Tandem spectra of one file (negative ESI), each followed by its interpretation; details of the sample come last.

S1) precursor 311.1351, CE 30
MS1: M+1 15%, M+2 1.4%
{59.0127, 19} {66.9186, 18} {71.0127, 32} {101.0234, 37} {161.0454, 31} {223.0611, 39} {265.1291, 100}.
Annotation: Tentative composition C12H23O9-. RT = 4.9 min.
Annotated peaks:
- 265.1291: C11H21O7- (CH2O2 lost)
- 223.0611: C11H11O5- (CH12O4 lost)
- 161.0454: C6H9O5-
- 101.0234: C4H5O3-
- 71.0127: C3H3O2-
- 59.0127: C2H3O2-

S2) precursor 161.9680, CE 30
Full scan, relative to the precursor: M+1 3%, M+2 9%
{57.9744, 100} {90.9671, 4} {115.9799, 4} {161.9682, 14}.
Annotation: Likely inorganic or metal-containing ion. RT = 4.9 min

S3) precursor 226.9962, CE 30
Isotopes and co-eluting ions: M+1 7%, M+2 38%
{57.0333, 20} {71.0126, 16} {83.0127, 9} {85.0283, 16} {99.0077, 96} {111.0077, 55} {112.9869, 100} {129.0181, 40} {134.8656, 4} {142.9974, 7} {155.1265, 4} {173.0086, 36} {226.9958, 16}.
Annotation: Ion C6H8ClO7-, likely [M-H]- of C6H9ClO7; structure open. RT = 4.9 min.
Annotated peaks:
- 226.9958: precursor
- 173.0086: C6H5O6- (H3ClO lost)
- 142.9974: C5H3O5- (CH5ClO2 lost)
- 129.0181: C5H5O4- (CH3ClO3 lost)
- 112.9869: C4HO4-
- 111.0077: C5H3O3-
- 99.0077: C4H3O3-
- 85.0283: C4H5O2-
- 83.0127: C4H3O2-
- 71.0126: C3H3O2-
- 57.0333: C3H5O-
Structure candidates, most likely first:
- O=C1OC(C(O)CO)C2(O)OC12O as [M+Cl]- (8%)
- 5-[(1S)-1,2-dihydroxyethyl]-4-hydroperoxyoxolane-2,3-dione, O=C1OC(C(O)CO)C(OO)C1=O as [M+Cl]- (7%)
- 5-[(1S)-1,2-dihydroxyethyl]-3,3-dihydroxyoxolane-2,4-dione, O=C1OC(C(O)CO)C(=O)C1(O)O as [M+Cl]- (6%)
- O=C(O)C(O)C(O)C(Cl)C(O)C(=O)O as [M-H]- (in silico) (4%)
- something else (75%)

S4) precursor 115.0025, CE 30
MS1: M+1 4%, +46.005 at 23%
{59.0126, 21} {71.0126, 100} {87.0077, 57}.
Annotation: Ion C4H3O4-, likely [M-H]- of C4H4O4; structure open. This scan alone may not settle the call. RT = 4.9 min.
Annotated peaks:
- 87.0077: C3H3O3- (CO lost)
- 71.0126: C3H3O2- (CO2 lost)
- 59.0126: C2H3O2- (C2O2 lost)
Structure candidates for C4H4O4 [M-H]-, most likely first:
- Fumaric acid, O=C(O)C=CC(=O)O (4%)
- Formylpyruvate, O=CCC(=O)C(=O)O (4%)
- 3-hydroxyoxolane-2,4-dione, O=C1COC(=O)C1O (3%)
- something else (89%)

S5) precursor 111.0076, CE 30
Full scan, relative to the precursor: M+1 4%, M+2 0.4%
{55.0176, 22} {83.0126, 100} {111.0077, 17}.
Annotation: Ion C5H3O3-, likely [M-H]- of C5H4O3; structure open. This scan alone may not settle the call. RT = 4.9 min.
Annotated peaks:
- 111.0077: precursor
- 83.0126: C4H3O2- (CO lost)
- 55.0176: C3H3O- (C2O2 lost)
Structure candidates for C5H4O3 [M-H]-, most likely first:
- 3-hydroxy-2H-pyran-2-one, O=c1occcc1O (19%)
- 3-Hydroxy-4H-pyran-4-one, O=c1ccocc1O (6%)
- 4-hydroxyfuran-3-carbaldehyde, O=Cc1cocc1O (5%)
- 5-hydroxyfuran-2-carbaldehyde, O=Cc1ccc(O)o1 (4%)
- something else (66%)

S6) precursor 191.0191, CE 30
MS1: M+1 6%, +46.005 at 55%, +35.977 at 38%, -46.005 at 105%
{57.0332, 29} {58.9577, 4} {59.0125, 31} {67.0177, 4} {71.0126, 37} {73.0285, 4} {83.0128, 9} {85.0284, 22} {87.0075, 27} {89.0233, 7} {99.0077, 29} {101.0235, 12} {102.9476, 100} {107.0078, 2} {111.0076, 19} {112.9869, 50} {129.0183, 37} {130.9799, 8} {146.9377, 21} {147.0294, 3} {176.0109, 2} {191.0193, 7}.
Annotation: The ion is C6H7O7-. RT = 4.9 min.
Annotated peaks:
- 191.0193: precursor
- 129.0183: C5H5O4- (CH2O3 lost)
- 112.9869: C4HO4- (C2H6O3 lost)
- 111.0076: C5H3O3- (CH4O4 lost)
- 101.0235: C4H5O3- (C2H2O4 lost)
- 99.0077: C4H3O3- (C2H4O4 lost)
- 89.0233: C3H5O3-
- 87.0075: C3H3O3-
- 85.0284: C4H5O2-
- 83.0128: C4H3O2-
- 71.0126: C3H3O2-
- 59.0125: C2H3O2-
- 57.0332: C3H5O-

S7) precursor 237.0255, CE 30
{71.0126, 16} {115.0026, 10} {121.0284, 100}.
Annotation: The ion is C7H9O9-. Another ion of the same compound would help confirm this. The spectrum may be mixed. RT = 4.9 min

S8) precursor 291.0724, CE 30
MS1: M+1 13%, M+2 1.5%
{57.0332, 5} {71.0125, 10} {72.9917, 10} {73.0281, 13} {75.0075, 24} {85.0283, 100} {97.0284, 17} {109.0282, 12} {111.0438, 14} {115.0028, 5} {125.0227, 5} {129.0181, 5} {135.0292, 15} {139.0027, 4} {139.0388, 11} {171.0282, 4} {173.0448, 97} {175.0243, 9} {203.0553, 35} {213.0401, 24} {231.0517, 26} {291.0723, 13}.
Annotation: Formula candidates: C11H15O9- (score 0.74, explains 94%); C12H11N4O5- (score 0.20, explains 100%). The first would be C11H16O9 as [M-H]-. Assuming C11H15O9-: fragment formulas: 213.0401 C9H9O6-, 203.0553 C8H11O6-, 175.0243 C6H7O6-, 173.0448 C7H9O5-, 171.0282 C7H7O5-, 139.0388 C7H7O3-, 135.0292 C4H7O5-, 129.0181 C5H5O4-, 125.0227 C6H5O3-, 115.0028 C4H3O4-, 111.0438 C6H7O2-, 109.0282 C6H5O2-, 97.0284 C5H5O2-, 85.0283 C4H5O2-, 75.0075 C2H3O3-, 73.0281 C3H5O2-, 72.9917 C2HO3-, 71.0125 C3H3O2-, 57.0332 C3H5O-. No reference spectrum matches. RT = 4.9 min

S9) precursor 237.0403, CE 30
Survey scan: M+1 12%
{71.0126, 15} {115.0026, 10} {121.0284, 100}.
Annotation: Tentatively 2-(benzoyloxy)butanedioic acid, O=C(O)CC(OC(=O)c1ccccc1)C(=O)O (C11H10O6, [M-H]-). RT = 4.9 min.
Annotated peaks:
- 121.0284: C7H5O2-
- 115.0026: C4H3O4-
- 71.0126: C3H3O2-
Structure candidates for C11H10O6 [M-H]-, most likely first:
- 2-(benzoyloxy)butanedioic acid, O=C(O)CC(OC(=O)c1ccccc1)C(=O)O (70%)
- something else (30%)

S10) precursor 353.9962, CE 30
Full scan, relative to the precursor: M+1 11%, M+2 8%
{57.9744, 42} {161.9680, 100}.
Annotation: Likely inorganic or metal-containing ion. This scan alone may not settle the call. RT = 5.0 min

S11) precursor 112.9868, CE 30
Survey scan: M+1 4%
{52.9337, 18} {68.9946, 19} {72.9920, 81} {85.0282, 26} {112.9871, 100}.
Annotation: Tentative composition C4HO4-. RT = 5.0 min.
Structure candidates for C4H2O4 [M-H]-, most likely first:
- Acetylenedicarboxylic acid, O=C(O)C#CC(=O)O (26%)
- something else (74%)

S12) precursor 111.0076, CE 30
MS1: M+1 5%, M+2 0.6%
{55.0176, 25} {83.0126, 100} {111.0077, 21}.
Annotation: Ion C5H3O3-, likely [M-H]- of C5H4O3; structure open. This scan alone may not settle the call. RT = 5.0 min.
Annotated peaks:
- 111.0077: precursor
- 83.0126: C4H3O2- (CO lost)
- 55.0176: C3H3O- (C2O2 lost)
Structure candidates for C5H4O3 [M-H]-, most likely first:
- 3-hydroxy-2H-pyran-2-one, O=c1occcc1O (22%)
- 3-Hydroxy-4H-pyran-4-one, O=c1ccocc1O (3%)
- something else (75%)

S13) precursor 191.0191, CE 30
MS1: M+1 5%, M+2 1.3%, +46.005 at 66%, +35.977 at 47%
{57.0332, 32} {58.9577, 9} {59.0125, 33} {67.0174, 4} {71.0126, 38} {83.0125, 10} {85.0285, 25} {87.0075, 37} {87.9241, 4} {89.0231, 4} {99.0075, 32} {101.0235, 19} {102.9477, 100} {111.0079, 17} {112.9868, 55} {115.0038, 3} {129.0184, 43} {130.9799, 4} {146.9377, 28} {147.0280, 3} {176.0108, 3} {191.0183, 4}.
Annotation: The ion is C6H7O7-. RT = 5.0 min.
Annotated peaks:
- 191.0183: precursor
- 129.0184: C5H5O4- (CH2O3 lost)
- 112.9868: C4HO4- (C2H6O3 lost)
- 111.0079: C5H3O3- (CH4O4 lost)
- 101.0235: C4H5O3- (C2H2O4 lost)
- 99.0075: C4H3O3- (C2H4O4 lost)
- 89.0231: C3H5O3-
- 87.0075: C3H3O3-
- 85.0285: C4H5O2-
- 83.0125: C4H3O2-
- 71.0126: C3H3O2-
- 67.0174: C4H3O-
- 59.0125: C2H3O2-
- 57.0332: C3H5O-

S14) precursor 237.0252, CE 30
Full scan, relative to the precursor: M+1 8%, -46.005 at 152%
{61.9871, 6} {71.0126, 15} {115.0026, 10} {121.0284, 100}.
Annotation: The ion is C7H9O9-. Another ion of the same compound would help confirm this. RT = 5.0 min

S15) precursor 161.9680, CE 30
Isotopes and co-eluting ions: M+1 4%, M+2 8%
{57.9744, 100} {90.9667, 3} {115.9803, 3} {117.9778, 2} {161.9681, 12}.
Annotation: Likely inorganic or metal-containing ion. RT = 5.0 min

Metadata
Organism: Arabidopsis thaliana
MS platform: Thermo Q Exactive HF hybrid Orbitrap
Preparation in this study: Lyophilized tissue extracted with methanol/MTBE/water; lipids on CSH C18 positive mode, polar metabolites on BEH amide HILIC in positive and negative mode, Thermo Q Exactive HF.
Sample metadata: material: plant tissue; method: HILIC amide, negative mode
Study: Arabidopsis Nit1 knockout metabolomics
